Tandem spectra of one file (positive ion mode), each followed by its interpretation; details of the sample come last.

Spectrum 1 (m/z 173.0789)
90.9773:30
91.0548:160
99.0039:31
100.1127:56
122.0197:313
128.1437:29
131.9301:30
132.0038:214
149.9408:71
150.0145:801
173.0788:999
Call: Ion formula C6H14NaO4+; adduct and structure open. This ion alone may not settle the call. Much of the strong signal is not assigned to this ion. Retention time: 18.9 min.

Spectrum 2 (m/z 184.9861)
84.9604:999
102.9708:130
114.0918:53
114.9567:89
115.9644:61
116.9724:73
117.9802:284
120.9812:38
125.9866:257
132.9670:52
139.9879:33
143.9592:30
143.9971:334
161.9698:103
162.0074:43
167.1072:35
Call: Reads as inorganic or metal-containing ion. Estimated probability 0.80. Retention time: 18.9 min.

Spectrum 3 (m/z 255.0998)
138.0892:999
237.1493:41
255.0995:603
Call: Ion formula C14H16NaO3+; adduct and structure open. This ion alone may not settle the call. Retention time: 18.9 min.

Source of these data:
Organism: Piper betle
MS platform: Q Exactive
Material: leaf
Project: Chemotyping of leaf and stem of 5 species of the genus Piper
